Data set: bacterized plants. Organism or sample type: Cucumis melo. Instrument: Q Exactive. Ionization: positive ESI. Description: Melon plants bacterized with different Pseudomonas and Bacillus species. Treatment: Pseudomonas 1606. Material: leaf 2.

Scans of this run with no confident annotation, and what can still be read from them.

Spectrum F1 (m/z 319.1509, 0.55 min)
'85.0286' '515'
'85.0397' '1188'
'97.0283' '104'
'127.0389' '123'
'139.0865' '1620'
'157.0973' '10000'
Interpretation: Ion formula probably C13H23N2O7+.
Assigned peaks: 157.0973 C7H13N2O2+ (C6H10O5 lost) | 139.0865 C7H11N2O+ (C6H12O6 lost) | 85.0397 C3H5N2O+ | 85.0286 C4H5O2+

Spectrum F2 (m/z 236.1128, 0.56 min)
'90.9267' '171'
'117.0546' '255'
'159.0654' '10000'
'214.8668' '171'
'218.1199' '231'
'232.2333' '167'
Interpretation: [M+NH4]+ of C9H14O6; best candidate, uncertain: triacetin, CC(=O)OCC(COC(C)=O)OC(C)=O.
Chance of each structure for C9H14O6 [M+NH4]+: triacetin, CC(=O)OCC(COC(C)=O)OC(C)=O 0.54 | 1,1-diacetyloxypropan-2-yl acetate, CC(=O)OC(C)C(OC(C)=O)OC(C)=O 0.04 | something else 0.42
Assigned peaks: 159.0654 C7H11O4+ (C2H7NO2 lost)

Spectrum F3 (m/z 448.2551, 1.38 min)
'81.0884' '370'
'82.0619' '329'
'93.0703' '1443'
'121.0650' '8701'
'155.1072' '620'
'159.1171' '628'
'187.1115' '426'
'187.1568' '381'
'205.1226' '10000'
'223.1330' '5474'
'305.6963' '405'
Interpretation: Ion formula probably C21H38NO9+.
Assigned peaks: 223.1330 C13H19O3+ | 205.1226 C13H17O2+ | 187.1115 C13H15O+ | 159.1171 C12H15+ | 155.1072 C9H15O2+ | 121.0650 C8H9O+ | 93.0703 C7H9+

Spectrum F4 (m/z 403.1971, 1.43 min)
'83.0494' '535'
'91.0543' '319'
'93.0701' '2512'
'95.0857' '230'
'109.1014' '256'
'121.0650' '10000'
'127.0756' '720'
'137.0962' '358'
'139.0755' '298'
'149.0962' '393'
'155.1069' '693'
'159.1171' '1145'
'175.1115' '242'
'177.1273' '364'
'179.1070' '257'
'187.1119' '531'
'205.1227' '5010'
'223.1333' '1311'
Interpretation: Likely formula C19H30O9 ([M+H]+, ion C19H31O9+).
Assigned peaks: 223.1333 C13H19O3+ (C6H12O6 lost) | 205.1227 C13H17O2+ (C6H14O7 lost) | 187.1119 C13H15O+ | 159.1171 C12H15+ | 155.1069 C9H15O2+ | 127.0756 C7H11O2+ | 121.0650 C8H9O+ | 93.0701 C7H9+ | 83.0494 C5H7O+

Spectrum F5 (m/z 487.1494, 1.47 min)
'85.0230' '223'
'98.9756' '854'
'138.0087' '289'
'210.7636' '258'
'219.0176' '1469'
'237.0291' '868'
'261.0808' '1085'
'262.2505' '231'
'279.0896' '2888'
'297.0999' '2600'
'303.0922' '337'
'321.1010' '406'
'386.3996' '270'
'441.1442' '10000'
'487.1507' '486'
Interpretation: Mass differences fit CH2O2 to 441.1442. Formula candidates: C19H27N4O9S+ 0.17.

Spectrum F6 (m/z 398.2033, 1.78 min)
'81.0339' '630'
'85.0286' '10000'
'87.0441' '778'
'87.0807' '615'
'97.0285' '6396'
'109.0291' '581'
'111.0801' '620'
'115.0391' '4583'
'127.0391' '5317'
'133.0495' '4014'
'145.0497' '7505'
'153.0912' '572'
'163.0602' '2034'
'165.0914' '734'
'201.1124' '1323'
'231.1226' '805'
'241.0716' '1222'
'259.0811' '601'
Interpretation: [M+NH4]+ of C16H28O10; a weak lead is C=C(C)CCOC1OC(COC2OCC(O)C(O)C2O)C(O)C(O)C1O or something close to it.
Chance of each structure for C16H28O10 [M+NH4]+: C=C(C)CCOC1OC(COC2OCC(O)C(O)C2O)C(O)C(O)C1O 0.08 | C=C(C)CCOC1OC(COC2OC(CO)C(O)C2O)C(O)C(O)C1O 0.05 | CCC=CCOC1OC(COC2OCC(O)C(O)C2O)C(O)C(O)C1O 0.05 | something else 0.82
Assigned peaks: 231.1226 C11H19O5+ (C5H13NO5 lost) | 201.1124 C10H17O4+ (C6H15NO6 lost) | 165.0914 C10H13O2+ | 163.0602 C6H11O5+ | 153.0912 C9H13O2+ | 145.0497 C6H9O4+ | 133.0495 C5H9O4+ | 127.0391 C6H7O3+ | 115.0391 C5H7O3+ | 111.0801 C7H11O+ | 109.0291 C6H5O2+ | 97.0285 C5H5O2+ | 87.0807 C5H11O+ | 87.0441 C4H7O2+ | 85.0286 C4H5O2+ | 81.0339 C5H5O+

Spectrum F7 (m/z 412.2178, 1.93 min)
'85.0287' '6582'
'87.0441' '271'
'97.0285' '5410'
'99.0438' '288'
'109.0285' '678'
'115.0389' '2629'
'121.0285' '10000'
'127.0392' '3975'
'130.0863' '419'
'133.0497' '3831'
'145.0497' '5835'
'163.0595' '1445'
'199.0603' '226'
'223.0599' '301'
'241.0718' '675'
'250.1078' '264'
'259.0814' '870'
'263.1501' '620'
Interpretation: [M+NH4]+ of C17H30O10; a weak lead is 3-Hexenylvicianoside, CCC=CCCOC1OC(COC2OCC(O)C(O)C2O)C(O)C(O)C1O or something close to it.
Assigned peaks: 263.1501 C12H23O6+ (C5H11NO4 lost) | 163.0595 C6H11O5+ | 145.0497 C6H9O4+ | 133.0497 C5H9O4+ | 127.0392 C6H7O3+ | 121.0285 C7H5O2+ | 115.0389 C5H7O3+ | 109.0285 C6H5O2+ | 97.0285 C5H5O2+ | 85.0287 C4H5O2+

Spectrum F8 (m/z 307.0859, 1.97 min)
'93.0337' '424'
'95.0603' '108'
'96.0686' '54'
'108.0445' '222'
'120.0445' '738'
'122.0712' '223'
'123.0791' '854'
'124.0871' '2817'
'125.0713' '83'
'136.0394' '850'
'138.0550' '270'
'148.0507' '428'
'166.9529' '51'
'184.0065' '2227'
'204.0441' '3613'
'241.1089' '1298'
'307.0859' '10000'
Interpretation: Likely Cc1cc(C)nc(NS(=O)(=O)c2ccc(NC=O)cc2)n1 (C13H14N4O3S, [M+H]+).
Chance of each structure for C13H14N4O3S [M+H]+: Cc1cc(C)nc(NS(=O)(=O)c2ccc(NC=O)cc2)n1 0.73 | something else 0.27
Assigned peaks: 307.0859 precursor | 241.1089 C13H13N4O+ (H2O2S lost) | 204.0441 C6H10N3O3S+ (C7H5N lost) | 184.0065 C7H6NO3S+ (*S(=O)(=O)c1ccc(NC=O)cc1) | 148.0507 C7H6N3O+ (C6H9NO2S lost) | 138.0550 C7H8NO2+ (C6H7N3OS lost) | 136.0394 C7H6NO2+ (C6H9N3OS lost) | 124.0871 C6H10N3+ (*Nc1nc(C)cc(C)n1) | 123.0791 C6H9N3+• | 122.0712 C6H8N3+ (*Nc1nc(C)cc(C)n1) | 120.0445 C7H6NO+ (*c1ccc(NC=O)cc1) | 108.0445 C6H6NO+ (C7H9N3O2S lost) | 93.0337 C6H5O+

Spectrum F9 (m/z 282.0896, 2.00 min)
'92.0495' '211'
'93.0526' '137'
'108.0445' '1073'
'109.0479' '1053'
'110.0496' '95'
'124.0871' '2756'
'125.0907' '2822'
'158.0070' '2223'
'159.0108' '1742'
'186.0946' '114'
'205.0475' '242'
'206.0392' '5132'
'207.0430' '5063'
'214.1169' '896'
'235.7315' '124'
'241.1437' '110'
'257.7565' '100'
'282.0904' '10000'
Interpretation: Low-mass fragments fit 124.0871 C6H10N3+, 108.0445 C6H6NO+.

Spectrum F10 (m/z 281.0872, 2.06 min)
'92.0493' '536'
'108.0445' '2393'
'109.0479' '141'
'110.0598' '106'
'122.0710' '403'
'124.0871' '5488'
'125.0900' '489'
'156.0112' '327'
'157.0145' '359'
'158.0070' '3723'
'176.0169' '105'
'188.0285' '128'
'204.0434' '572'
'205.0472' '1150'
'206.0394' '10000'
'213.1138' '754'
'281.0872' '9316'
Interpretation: Low-mass fragments fit 124.0871 C6H10N3+, 108.0445 C6H6NO+, 92.0493 C6H6N+.

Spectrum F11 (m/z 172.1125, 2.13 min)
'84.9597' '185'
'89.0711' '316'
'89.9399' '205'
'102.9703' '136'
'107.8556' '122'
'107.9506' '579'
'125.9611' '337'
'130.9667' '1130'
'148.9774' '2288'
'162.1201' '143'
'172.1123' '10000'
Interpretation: Reads as inorganic or metal-containing ion.

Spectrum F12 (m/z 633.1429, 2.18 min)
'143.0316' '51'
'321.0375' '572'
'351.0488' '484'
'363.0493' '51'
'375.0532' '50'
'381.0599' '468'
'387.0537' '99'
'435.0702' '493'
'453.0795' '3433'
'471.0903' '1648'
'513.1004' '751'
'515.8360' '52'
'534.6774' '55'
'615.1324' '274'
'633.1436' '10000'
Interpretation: [M+Na]+ of C27H30O16; a weak lead is Lutonarin, O=c1cc(-c2ccc(O)c(O)c2)oc2cc(OC3OC(CO)C(O)C(O)C3O)c(C3OC(CO)C(O)C(O)C3O)c(O)c12 or something close to it. Class: Flavonoids.
Chance of each structure for C27H30O16 [M+Na]+: Lutonarin, O=c1cc(-c2ccc(O)c(O)c2)oc2cc(OC3OC(CO)C(O)C(O)C3O)c(C3OC(CO)C(O)C(O)C3O)c(O)c12 0.20 | Meloside L, O=c1cc(-c2ccc(O)c(O)c2)oc2cc(O)c(C3OC(CO)C(O)C(O)C3OC3OC(CO)C(O)C(O)C3O)c(O)c12 0.06 | 2''-O-Galactopyranosylorientin, O=c1cc(-c2ccc(O)c(O)c2)oc2c(C3OC(CO)C(O)C(O)C3OC3OC(CO)C(O)C(O)C3O)c(O)cc(O)c12 0.04 | something else 0.70
Assigned peaks: 633.1436 precursor | 615.1324 C27H28NaO15+ (H2O lost) | 513.1004 C23H22NaO12+ (C4H8O4 lost) | 471.0903 C21H20NaO11+ (C6H10O5 lost) | 453.0795 C21H18NaO10+ (C6H12O6 lost) | 435.0702 C21H16NaO9+ (C6H14O7 lost) | 321.0375 C16H10NaO6+

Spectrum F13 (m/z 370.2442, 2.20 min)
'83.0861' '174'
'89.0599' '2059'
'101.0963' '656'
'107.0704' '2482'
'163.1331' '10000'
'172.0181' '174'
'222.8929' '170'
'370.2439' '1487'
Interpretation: Formula candidates: C16H36NO8+ 0.87. If right, neutral C16H32O8, [M+NH4]+. Assuming C16H36NO8+: main product ions: 163.1331 C8H19O3+, 107.0704 C4H11O3+, 101.0963 C6H13O+, 89.0599 C4H9O2+.

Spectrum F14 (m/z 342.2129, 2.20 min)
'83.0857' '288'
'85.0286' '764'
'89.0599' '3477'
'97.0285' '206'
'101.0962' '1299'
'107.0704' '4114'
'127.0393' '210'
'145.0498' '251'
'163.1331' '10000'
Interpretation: [M+NH4]+ of C14H28O8; probably CCCCOCCOCCOC1OC(CO)C(O)C(O)C1O or a near isomer.
Chance of each structure for C14H28O8 [M+NH4]+: CCCCOCCOCCOC1OC(CO)C(O)C(O)C1O 0.74 | something else 0.26
Assigned peaks: 163.1331 C8H19O3+ (C6H13NO5 lost) | 107.0704 C4H11O3+ | 101.0962 C6H13O+ | 89.0599 C4H9O2+ | 85.0286 C4H5O2+

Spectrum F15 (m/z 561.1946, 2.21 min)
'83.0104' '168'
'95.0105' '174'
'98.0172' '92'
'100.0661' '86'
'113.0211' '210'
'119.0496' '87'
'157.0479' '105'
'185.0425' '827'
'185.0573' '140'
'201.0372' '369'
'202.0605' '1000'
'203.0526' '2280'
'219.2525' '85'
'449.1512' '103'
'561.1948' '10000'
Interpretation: [M+Na]+ of C26H34O12; a weak lead is COc1cc(C(OC2OC(CO)C(O)C(O)C2O)C(CO)Oc2ccc(C=CCO)cc2OC)ccc1O or something close to it.
Chance of each structure for C26H34O12 [M+Na]+: COc1cc(C(OC2OC(CO)C(O)C(O)C2O)C(CO)Oc2ccc(C=CCO)cc2OC)ccc1O 0.23 | COc1ccc(C(OC2OC(CO)C(O)C(O)C2O)C(CO)Oc2ccc(C=CCO)cc2OC)cc1O 0.10 | Citrusin A, COc1cc(C=CCO)ccc1OC(CO)C(O)c1ccc(OC2OC(CO)C(O)C(O)C2O)c(OC)c1 0.06 | COc1cc(C(O)C(COC2OC(CO)C(O)C(O)C2O)Oc2ccc(C=CCO)cc2OC)ccc1O 0.05 | something else 0.56
Assigned peaks: 561.1948 precursor | 203.0526 C6H12NaO6+ | 202.0605 C10H11NaO3+• | 201.0372 C6H10NaO6+ | 185.0573 C10H10NaO2+ | 185.0425 C6H10NaO5+ | 157.0479 C5H10NaO4+ | 113.0211 C3H6NaO3+ | 95.0105 C3H4NaO2+ | 83.0104 C2H4NaO2+

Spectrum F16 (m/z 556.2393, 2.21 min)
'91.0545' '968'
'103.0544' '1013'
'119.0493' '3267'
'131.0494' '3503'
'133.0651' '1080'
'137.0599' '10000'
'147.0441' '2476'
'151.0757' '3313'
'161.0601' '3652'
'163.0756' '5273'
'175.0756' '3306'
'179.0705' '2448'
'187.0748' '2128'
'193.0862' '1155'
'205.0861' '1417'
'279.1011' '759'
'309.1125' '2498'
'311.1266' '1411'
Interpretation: [M+NH4]+ of C26H34O12; a weak lead is COc1cc(C(OC2OC(CO)C(O)C(O)C2O)C(CO)Oc2ccc(C=CCO)cc2OC)ccc1O or something close to it.
Chance of each structure for C26H34O12 [M+NH4]+: Citrusin A, COc1cc(C=CCO)ccc1OC(CO)C(O)c1ccc(OC2OC(CO)C(O)C(O)C2O)c(OC)c1 0.30 | COc1ccc(C(OC2OC(CO)C(O)C(O)C2O)C(CO)Oc2ccc(C=CCO)cc2OC)cc1O 0.13 | COc1cc(C(OC2OC(CO)C(O)C(O)C2O)C(CO)Oc2ccc(C=CCO)cc2OC)ccc1O 0.11 | COc1cc(C(O)C(CO)Oc2ccc(C=CCOC3OC(CO)C(O)C(O)C3O)cc2OC)ccc1O 0.07 | COc1cc(C(O)C(COC2OC(CO)C(O)C(O)C2O)Oc2ccc(C=CCO)cc2OC)ccc1O 0.07 | something else 0.32
Assigned peaks: 279.1011 C18H15O3+ | 205.0861 C12H13O3+ | 193.0862 C11H13O3+ | 187.0748 C12H11O2+ | 179.0705 C10H11O3+ | 175.0756 C11H11O2+ | 163.0756 C10H11O2+ | 161.0601 C10H9O2+ | 151.0757 C9H11O2+ | 147.0441 C9H7O2+ | 137.0599 C8H9O2+ | 133.0651 C9H9O+ | 131.0494 C9H7O+ | 119.0493 C8H7O+ | 103.0544 C8H7+ | 91.0545 C7H7+

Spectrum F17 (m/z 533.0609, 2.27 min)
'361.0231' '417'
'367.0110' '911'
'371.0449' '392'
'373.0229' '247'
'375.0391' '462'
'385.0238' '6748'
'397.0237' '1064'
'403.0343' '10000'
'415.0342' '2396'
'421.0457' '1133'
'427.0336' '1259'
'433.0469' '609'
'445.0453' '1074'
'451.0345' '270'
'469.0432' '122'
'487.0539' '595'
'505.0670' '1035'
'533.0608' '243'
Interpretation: Mass differences fit CO to 505.0670. Formula candidates: C14H22NaO20+ 0.15.

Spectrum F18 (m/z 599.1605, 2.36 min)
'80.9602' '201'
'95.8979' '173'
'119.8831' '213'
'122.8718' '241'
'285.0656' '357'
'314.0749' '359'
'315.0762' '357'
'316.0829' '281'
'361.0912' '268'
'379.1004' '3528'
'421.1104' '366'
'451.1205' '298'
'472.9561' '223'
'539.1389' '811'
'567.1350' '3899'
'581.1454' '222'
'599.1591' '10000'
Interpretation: Likely formula C24H32O16 ([M+Na]+, ion C24H32NaO16+).
Assigned peaks: 599.1591 precursor | 581.1454 C24H30NaO15+ (H2O lost) | 567.1350 C23H28NaO15+ (CH4O lost) | 451.1205 C19H24NaO11+ (C5H8O5 lost) | 421.1104 C18H22NaO10+ (C6H10O6 lost) | 379.1004 C16H20NaO9+

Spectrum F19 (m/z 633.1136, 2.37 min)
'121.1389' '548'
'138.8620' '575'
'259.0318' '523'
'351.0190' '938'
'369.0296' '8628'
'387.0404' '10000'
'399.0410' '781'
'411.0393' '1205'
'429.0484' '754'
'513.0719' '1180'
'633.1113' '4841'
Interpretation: Formula candidates: C31H27ClNaO11+ 0.14.

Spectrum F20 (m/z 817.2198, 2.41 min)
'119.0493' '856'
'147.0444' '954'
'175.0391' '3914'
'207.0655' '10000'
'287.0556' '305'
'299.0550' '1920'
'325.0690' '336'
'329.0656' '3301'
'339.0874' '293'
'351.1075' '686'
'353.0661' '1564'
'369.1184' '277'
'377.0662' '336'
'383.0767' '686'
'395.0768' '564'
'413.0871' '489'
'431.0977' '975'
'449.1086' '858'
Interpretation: [M+H]+ of C38H40O20; a weak lead is 7-O-(6-sinapoylglucosyl)isoorientin, COc1cc(C=CC(=O)OCC2OC(Oc3cc4oc(-c5ccc(O)c(O)c5)cc(=O)c4c(O)c3C3OC(CO)C(O)C(O)C3O)C(O)C(O)C2O)cc(OC)c1O or something close to it.
Chance of each structure for C38H40O20 [M+H]+: 7-O-(6-sinapoylglucosyl)isoorientin, COc1cc(C=CC(=O)OCC2OC(Oc3cc4oc(-c5ccc(O)c(O)c5)cc(=O)c4c(O)c3C3OC(CO)C(O)C(O)C3O)C(O)C(O)C2O)cc(OC)c1O 0.27 | something else 0.73
Assigned peaks: 449.1086 C21H21O11+ | 431.0977 C21H19O10+ | 413.0871 C21H17O9+ | 395.0768 C21H15O8+ | 383.0767 C20H15O8+ | 353.0661 C19H13O7+ | 351.1075 C17H19O8+ | 329.0656 C17H13O7+ | 299.0550 C16H11O6+ | 207.0655 C11H11O4+ | 175.0391 C10H7O3+ | 147.0444 C9H7O2+ | 119.0493 C8H7O+

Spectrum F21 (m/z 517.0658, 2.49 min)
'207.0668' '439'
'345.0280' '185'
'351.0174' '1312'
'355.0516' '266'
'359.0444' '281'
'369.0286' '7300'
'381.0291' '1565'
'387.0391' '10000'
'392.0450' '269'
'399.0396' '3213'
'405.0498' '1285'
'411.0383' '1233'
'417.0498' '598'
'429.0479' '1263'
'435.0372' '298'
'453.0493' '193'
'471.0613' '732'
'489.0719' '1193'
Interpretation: Mass differences fit CO to 489.0719. Formula candidates: C14H22NaO19+ 0.18.

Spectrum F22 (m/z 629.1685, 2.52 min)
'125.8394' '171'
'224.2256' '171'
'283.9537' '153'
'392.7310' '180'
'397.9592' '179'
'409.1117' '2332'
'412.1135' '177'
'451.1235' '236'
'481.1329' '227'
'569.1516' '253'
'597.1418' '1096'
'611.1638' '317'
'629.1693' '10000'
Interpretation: Likely formula C25H34O17 ([M+Na]+, ion C25H34NaO17+).
Assigned peaks: 629.1693 precursor | 597.1418 C24H30NaO16+ (CH4O lost) | 569.1516 C25H29O15+ (H5NaO2 lost)

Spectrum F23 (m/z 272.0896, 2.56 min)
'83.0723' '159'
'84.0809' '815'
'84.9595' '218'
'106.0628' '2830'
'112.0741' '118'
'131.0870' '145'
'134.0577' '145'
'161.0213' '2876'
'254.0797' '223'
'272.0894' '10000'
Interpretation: Likely formula C13H15NO4 ([M+Na]+, ion C13H15NNaO4+).
Chance of each structure for C13H15NO4 [M+Na]+: 1-(3-hydroxybenzoyl)piperidine-2-carboxylic acid, O=C(O)C1CCCCN1C(=O)c1cccc(O)c1 0.17 | something else 0.83
Assigned peaks: 272.0894 precursor | 254.0797 C13H13NNaO3+ (H2O lost) | 161.0213 C7H6NaO3+ (C6H9NO lost) | 134.0577 C6H9NNaO+ (C7H6O3 lost) | 106.0628 C5H9NNa+ (C8H6O4 lost) | 84.0809 C5H10N+ (C8H5NaO4 lost)

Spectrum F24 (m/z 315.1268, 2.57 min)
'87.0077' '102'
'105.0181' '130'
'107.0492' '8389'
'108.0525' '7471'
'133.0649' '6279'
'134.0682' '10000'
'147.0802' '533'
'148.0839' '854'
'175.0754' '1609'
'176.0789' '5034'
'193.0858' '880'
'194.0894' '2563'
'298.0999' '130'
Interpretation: Ion formula probably C14H20NO7+. What was isolated is the M+1 isotope of that ion.

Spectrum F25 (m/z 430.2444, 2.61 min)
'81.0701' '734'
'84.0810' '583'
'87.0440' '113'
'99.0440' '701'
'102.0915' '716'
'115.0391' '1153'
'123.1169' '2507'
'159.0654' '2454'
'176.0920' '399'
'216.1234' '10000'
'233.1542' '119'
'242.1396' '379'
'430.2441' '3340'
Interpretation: Likely COC(=O)CCC(=O)OCCN1C(C)(C)CC(OC(=O)CCC(=O)OC)CC1(C)C (C21H35NO8, [M+H]+).
Chance of each structure for C21H35NO8 [M+H]+: COC(=O)CCC(=O)OCCN1C(C)(C)CC(OC(=O)CCC(=O)OC)CC1(C)C 0.78 | something else 0.22
Assigned peaks: 430.2441 precursor | 216.1234 C10H18NO4+ | 159.0654 C7H11O4+ (*CCOC(=O)CCC(=O)OC) | 123.1169 C9H15+ | 115.0391 C5H7O3+ (*C(=O)CCC(=O)OC) | 102.0915 C5H12NO+ | 99.0440 C5H7O2+ | 84.0810 C5H10N+ tetrahydropyridinium (piperidine type) | 81.0701 C6H9+
